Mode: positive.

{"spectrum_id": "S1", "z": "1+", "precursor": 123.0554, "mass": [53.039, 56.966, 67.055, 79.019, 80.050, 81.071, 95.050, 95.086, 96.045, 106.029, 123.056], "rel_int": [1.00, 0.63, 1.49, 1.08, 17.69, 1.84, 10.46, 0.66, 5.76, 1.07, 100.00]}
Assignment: Tentatively Nicotinamide, NC(=O)c1cccnc1 or a related isomer (C6H6N2O, [M+H]+). Likely class: Pyridines and derivatives. Confidence 0.67. It comes off at 351 s.
Candidates for C6H6N2O [M+H]+, with the chance of each: Nicotinamide, NC(=O)c1cccnc1, p=0.41; not listed, p=0.59
Fragment ions: 53.039 = C4H5+ (C2H2N2O lost); 67.055 = C5H7+ (CN2O lost); 79.019 = C5H3O+ (CH4N2 lost); 80.050 = C5H6N+ (HNCO lost); 96.045 = C5H6NO+ (HCN lost); 106.029 = C6H4NO+ (NH3 lost); 123.056 = precursor

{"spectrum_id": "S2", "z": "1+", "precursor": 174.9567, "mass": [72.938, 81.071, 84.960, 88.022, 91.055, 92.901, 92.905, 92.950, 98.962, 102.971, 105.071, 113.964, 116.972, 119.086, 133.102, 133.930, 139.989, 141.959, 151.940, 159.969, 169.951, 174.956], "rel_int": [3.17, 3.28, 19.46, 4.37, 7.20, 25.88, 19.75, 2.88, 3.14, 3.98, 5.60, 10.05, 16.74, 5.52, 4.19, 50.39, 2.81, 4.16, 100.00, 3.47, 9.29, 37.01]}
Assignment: Likely inorganic or metal-containing ion. Confidence 0.80. It comes off at 353 s.

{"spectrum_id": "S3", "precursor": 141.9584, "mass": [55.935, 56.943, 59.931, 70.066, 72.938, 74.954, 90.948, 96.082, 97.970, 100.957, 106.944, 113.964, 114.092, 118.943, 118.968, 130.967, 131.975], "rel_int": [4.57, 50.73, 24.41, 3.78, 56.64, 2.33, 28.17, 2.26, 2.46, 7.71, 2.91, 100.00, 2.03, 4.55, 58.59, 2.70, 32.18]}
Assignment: Likely inorganic or metal-containing ion. Confidence 0.80. It comes off at 357 s.

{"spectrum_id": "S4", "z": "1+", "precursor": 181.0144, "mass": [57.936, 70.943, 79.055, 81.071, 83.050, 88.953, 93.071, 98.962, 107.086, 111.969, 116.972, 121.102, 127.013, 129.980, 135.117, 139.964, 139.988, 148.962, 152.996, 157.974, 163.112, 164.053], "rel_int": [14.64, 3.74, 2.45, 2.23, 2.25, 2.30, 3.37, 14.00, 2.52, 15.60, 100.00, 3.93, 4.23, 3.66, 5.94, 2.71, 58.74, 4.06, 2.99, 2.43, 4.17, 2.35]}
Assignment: Likely inorganic or metal-containing ion. Confidence 0.80. It comes off at 351 s.

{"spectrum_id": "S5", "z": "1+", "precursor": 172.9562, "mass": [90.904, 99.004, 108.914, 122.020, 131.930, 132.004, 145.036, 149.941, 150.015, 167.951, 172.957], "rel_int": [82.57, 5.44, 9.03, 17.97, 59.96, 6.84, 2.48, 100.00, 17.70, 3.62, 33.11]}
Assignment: Likely inorganic or metal-containing ion. Confidence 0.80. It comes off at 359 s.

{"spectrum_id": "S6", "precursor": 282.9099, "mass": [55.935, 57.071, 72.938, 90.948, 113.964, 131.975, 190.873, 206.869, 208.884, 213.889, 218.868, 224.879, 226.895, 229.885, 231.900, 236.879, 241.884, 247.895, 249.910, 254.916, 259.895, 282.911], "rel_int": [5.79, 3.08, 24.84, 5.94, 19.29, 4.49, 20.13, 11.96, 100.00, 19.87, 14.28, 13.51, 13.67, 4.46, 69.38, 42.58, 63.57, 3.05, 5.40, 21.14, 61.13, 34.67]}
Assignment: Likely inorganic or metal-containing ion. Confidence 0.80. It comes off at 357 s.

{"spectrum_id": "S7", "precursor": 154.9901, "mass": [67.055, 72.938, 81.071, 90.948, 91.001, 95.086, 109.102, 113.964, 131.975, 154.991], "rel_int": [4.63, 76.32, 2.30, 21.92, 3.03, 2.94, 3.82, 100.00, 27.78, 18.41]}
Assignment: Likely inorganic or metal-containing ion. Confidence 0.80. It comes off at 350 s.

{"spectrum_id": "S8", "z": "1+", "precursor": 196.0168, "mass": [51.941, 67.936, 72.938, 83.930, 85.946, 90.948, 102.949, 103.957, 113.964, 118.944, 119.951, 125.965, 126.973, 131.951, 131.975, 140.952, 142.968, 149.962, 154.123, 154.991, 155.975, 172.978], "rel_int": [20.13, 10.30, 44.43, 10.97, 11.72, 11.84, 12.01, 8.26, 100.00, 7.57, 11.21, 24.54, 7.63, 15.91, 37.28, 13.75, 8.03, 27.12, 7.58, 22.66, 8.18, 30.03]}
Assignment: Likely inorganic or metal-containing ion. Confidence 0.80. It comes off at 354 s.

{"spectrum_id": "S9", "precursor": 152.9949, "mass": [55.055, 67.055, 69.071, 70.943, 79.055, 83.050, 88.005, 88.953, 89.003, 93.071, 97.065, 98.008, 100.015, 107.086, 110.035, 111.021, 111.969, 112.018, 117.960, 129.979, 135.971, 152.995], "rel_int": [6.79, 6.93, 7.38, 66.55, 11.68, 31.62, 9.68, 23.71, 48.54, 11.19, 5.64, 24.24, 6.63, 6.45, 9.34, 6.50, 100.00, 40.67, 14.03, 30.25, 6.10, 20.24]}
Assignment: Likely inorganic or metal-containing ion. A better scan would help confirm this. Confidence 0.78. It comes off at 356 s.

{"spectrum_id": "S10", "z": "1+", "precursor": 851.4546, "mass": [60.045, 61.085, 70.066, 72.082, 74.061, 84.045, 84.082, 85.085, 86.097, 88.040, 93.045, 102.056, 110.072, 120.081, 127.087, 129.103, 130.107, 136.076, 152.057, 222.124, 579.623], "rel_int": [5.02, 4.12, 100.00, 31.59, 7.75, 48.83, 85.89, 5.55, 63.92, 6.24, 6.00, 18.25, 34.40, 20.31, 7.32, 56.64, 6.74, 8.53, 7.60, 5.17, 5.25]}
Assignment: Small ions: 127.087 C6H11N2O+, 120.081 C8H10N+, 110.072 C5H8N3+, 102.056 C4H8NO2+, 93.045 C5H5N2+, 88.040 C3H6NO2+, 86.097 C5H12N+, 84.082 C5H10N+, 84.045 C4H6NO+, 74.061 C3H8NO+, 72.082 C4H10N+, 70.066 C4H8N+, 60.045 C2H6NO+. Possible markers: 120.081 (phenylalanine immonium), 110.072 (histidine immonium), 86.097 (leucine or isoleucine immonium). Formula: undetermined. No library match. It comes off at 356 s.

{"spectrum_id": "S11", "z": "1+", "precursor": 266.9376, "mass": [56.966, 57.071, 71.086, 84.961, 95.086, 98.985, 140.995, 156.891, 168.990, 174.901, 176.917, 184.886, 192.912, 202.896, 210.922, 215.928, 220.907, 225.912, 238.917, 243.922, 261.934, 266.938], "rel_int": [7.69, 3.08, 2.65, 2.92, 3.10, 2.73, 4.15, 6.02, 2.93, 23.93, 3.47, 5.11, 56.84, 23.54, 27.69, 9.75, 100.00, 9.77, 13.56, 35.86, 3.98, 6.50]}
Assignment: Likely inorganic or metal-containing ion. Confidence 0.80. It comes off at 359 s.

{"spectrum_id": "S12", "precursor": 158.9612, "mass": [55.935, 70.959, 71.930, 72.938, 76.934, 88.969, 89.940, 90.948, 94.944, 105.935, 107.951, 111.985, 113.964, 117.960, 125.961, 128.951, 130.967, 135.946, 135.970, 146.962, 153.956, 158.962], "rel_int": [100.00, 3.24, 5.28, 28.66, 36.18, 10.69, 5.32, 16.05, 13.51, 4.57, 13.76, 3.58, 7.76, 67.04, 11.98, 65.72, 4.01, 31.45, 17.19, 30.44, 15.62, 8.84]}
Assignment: Likely inorganic or metal-containing ion. Confidence 0.80. It comes off at 360 s.

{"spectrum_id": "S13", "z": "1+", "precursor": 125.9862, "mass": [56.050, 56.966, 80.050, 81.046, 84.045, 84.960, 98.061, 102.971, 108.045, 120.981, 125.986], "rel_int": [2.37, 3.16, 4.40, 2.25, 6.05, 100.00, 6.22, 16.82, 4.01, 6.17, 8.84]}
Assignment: Probably not a sample metabolite as such: calcium adduct ion, CaC3H4NO2+. Confidence 0.65. It comes off at 356 s.

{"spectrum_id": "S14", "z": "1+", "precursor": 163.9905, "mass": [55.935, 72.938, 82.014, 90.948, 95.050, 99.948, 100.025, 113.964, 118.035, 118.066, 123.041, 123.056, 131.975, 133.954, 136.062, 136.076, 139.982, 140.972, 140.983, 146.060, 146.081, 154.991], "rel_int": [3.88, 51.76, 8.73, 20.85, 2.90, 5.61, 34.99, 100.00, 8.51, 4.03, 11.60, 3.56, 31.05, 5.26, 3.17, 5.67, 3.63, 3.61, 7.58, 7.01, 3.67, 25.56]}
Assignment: Probably not a sample metabolite as such: iron adduct ion, FeC5H6N3+. Confidence 0.89. It comes off at 356 s.

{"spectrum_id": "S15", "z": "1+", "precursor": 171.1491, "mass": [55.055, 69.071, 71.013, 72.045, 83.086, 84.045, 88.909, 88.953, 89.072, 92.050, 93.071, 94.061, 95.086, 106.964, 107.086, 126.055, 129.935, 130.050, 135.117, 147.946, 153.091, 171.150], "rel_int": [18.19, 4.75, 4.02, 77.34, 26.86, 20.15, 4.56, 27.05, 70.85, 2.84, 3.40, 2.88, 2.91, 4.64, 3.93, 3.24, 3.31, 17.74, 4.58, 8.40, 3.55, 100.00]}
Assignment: [M+H]+ of C9H18N2O; best candidate, uncertain: 3-Cyclohexyl-1,1-dimethylurea, CN(C)C(=O)NC1CCCCC1. Confidence 0.54. It comes off at 352 s.
Candidates for C9H18N2O [M+H]+, with the chance of each: 3-Cyclohexyl-1,1-dimethylurea, CN(C)C(=O)NC1CCCCC1, p=0.54; not listed, p=0.46
Fragment ions: 55.055 = C4H7+ (C5H12N2O lost); 69.071 = C5H9+ (C4H10N2O lost); 72.045 = C3H6NO+ (C6H13N lost); 83.086 = C6H11+ (C3H8N2O lost); 84.045 = C4H6NO+ (C5H13N lost); 89.072 = C3H9N2O+ (C6H10 lost); 93.071 = C7H9+ (C2H10N2O lost); 107.086 = C8H11+ (CH8N2O lost); 171.150 = precursor

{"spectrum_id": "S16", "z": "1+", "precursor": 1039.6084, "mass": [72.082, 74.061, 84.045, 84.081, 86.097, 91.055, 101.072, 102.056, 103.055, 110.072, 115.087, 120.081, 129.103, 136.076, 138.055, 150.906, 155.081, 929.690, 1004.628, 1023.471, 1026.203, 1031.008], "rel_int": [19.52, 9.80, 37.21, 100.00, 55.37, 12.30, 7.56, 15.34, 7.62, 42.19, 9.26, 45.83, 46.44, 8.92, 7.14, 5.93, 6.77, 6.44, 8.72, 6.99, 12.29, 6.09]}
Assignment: Small ions: 138.055 C7H8NO2+, 120.081 C8H10N+, 115.087 C5H11N2O+, 110.072 C5H8N3+, 103.055 C8H7+, 102.056 C4H8NO2+, 101.072 C4H9N2O+, 91.055 C7H7+, 86.097 C5H12N+, 84.081 C5H10N+, 84.045 C4H6NO+, 74.061 C3H8NO+, 72.082 C4H10N+. Possible markers: 120.081 (phenylalanine immonium), 110.072 (histidine immonium), 86.097 (leucine or isoleucine immonium). Formula: undetermined. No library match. It comes off at 360 s.

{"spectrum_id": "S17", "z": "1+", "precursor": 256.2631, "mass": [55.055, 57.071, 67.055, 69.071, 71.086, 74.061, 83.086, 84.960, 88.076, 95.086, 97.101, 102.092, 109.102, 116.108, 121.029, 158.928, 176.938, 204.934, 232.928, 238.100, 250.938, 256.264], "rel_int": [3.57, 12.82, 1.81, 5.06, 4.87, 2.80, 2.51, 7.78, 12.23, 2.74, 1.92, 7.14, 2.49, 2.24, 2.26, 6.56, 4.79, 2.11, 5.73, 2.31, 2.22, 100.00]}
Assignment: Tentatively Palmitamide, CCCCCCCCCCCCCCCC(N)=O or a related isomer (C16H33NO, [M+H]+). Likely class: Fatty Acyls. Confidence 0.65. It comes off at 357 s.
Candidates for C16H33NO [M+H]+, with the chance of each: Palmitamide, CCCCCCCCCCCCCCCC(N)=O, p=0.65; not listed, p=0.35
Fragment ions: 55.055 = C4H7+; 57.071 = C4H9+ (C12H25NO lost); 67.055 = C5H7+ (C11H27NO lost); 69.071 = C5H9+ (C11H25NO lost); 71.086 = C5H11+ (C11H23NO lost); 74.061 = C3H8NO+ (C13H26 lost); 83.086 = C6H11+ (C10H23NO lost); 88.076 = C4H10NO+ (C12H24 lost); 95.086 = C7H11+ (C9H23NO lost); 97.101 = C7H13+ (C9H21NO lost); 102.092 = C5H12NO+ (C11H22 lost); 109.102 = C8H13+ (C8H21NO lost); 116.108 = C6H14NO+ (C10H20 lost); 256.264 = precursor

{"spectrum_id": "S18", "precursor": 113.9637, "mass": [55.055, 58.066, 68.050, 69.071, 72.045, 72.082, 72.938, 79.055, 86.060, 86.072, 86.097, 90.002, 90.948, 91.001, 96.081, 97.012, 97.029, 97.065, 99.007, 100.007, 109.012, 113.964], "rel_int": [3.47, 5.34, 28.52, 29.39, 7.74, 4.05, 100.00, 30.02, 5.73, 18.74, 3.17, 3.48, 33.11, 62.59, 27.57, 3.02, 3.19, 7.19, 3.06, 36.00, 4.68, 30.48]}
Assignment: Probably not a sample metabolite as such: iron adduct ion, FeC2H4NO+. Confidence 0.97. It comes off at 353 s.

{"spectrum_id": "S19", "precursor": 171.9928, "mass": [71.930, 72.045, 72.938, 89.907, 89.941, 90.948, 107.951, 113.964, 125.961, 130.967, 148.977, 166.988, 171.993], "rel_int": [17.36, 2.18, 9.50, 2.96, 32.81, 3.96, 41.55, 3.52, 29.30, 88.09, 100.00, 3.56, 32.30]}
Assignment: Likely inorganic or metal-containing ion. Confidence 0.80. It comes off at 360 s.

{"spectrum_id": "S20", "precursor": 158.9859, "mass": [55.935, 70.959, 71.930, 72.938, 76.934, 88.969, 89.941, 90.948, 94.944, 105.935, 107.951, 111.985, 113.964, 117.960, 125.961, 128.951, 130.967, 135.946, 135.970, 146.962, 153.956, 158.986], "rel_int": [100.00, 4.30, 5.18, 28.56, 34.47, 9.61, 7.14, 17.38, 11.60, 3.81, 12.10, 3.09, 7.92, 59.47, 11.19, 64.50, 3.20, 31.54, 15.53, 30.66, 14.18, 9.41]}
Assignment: Likely inorganic or metal-containing ion. Confidence 0.80. It comes off at 360 s.

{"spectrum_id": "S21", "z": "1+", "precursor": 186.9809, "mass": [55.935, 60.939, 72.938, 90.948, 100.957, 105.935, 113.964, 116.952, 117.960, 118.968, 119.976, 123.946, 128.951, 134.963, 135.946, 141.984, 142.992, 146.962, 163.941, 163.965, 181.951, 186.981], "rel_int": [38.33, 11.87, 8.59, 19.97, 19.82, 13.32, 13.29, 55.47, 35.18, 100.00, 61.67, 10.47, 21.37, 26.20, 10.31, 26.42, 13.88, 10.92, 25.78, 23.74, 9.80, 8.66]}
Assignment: Likely inorganic or metal-containing ion. Confidence 0.80. It comes off at 360 s.

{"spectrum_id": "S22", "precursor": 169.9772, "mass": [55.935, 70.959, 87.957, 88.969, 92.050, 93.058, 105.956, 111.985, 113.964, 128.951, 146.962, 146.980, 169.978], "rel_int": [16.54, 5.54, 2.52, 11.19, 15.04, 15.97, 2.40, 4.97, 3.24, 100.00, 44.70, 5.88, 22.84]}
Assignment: Likely inorganic or metal-containing ion. Confidence 0.80. It comes off at 358 s.

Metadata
Source: Mus musculus
MS platform: Q Exactive Plus
Sample metadata: material: lung tissue; method: C8 reverse phase, positive polarity, ddMS2, Q Exactive Plus; health: healthy; treatment: uninfected control; latitude and longitude as deposited: 35.19 N, 97.44 W; extract: methanol-water then dichloromethane-methanol
Project: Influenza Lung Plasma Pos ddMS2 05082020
